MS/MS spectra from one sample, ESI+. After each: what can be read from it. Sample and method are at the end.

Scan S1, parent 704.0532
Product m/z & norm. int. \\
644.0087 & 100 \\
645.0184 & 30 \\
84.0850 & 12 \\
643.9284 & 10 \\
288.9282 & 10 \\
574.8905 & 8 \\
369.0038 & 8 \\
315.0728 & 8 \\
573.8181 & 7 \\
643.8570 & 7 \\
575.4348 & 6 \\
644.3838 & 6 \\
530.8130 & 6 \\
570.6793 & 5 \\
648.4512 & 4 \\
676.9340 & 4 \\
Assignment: Formula candidates: C18H21F3N3O23+ (score 0.99, explains 51%). If right, neutral C18H20F3N3O23, [M+H]+. If C18H21F3N3O23+: fragments: 645.0184 C16H16F3N2O22+, 644.0087 C15H16F2N3O23+. Eluted at 0.9 min.

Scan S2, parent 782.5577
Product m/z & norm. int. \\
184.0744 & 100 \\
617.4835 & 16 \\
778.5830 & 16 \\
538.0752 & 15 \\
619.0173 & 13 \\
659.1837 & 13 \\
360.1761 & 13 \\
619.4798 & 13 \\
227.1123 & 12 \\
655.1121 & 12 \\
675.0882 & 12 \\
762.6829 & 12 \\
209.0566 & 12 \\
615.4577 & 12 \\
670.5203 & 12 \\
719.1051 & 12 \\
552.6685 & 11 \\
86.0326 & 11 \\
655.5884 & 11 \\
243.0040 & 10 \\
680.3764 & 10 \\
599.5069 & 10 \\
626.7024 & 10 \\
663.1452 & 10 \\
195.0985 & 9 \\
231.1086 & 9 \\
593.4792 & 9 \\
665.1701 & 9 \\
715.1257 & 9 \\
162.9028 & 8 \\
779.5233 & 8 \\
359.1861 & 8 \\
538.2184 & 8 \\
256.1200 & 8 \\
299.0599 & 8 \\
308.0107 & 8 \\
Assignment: Best ion formula, uncertain: C42H82NNaO8P+. This scan alone may not settle the call. Eluted at 5.8 min.

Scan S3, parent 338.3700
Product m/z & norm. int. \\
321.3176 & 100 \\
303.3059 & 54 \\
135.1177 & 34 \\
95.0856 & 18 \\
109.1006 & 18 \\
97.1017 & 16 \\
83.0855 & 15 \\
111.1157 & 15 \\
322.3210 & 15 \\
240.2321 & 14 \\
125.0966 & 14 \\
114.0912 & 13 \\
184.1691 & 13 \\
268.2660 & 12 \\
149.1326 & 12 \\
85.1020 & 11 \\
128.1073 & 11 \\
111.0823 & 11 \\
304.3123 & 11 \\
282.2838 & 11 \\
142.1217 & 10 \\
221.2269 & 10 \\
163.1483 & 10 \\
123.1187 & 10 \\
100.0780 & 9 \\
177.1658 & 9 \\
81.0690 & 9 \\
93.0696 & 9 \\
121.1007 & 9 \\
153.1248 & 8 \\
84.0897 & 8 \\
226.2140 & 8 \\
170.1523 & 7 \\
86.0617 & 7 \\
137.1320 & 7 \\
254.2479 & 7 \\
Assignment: Small ions: 135.1177 C10H15+, 123.1187 C9H15+, 111.1157 C8H15+, 111.0823 C7H11O+, 97.1017 C7H13+, 86.0617 C4H8NO+, 85.1020 C6H13+, 83.0855 C6H11+. Eluted at 6.0 min.

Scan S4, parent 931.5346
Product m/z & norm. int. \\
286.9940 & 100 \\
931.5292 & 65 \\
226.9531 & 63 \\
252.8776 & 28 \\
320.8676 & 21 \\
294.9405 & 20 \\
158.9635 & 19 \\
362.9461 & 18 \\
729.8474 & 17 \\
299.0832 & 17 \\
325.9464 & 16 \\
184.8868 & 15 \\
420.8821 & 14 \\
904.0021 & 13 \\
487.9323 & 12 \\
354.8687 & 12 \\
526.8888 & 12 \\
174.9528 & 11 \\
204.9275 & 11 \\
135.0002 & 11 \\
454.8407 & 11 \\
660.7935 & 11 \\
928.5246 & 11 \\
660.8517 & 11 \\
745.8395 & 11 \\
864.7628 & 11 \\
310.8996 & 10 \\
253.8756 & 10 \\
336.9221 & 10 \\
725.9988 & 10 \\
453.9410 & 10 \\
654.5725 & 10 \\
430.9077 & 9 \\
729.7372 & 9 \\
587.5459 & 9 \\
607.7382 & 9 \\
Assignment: Best ion formula, uncertain: C49H81NaO13P+. This scan alone may not settle the call. Some main peaks are unassigned, so the spectrum may be mixed. Eluted at 7.5 min.

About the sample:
Source: Homo sapiens
Acquired on: maXis
Preparation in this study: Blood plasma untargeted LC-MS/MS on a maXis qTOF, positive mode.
Run details: clinical group: after antibiotics; time: 360 min after dosing; treatment: probe drugs (omeprazole, dextromethorphan, caffeine, midazolam); method: LC-MS/MS positive mode maXis; material: blood plasma
Title: INN - Drug Metabolism Blood
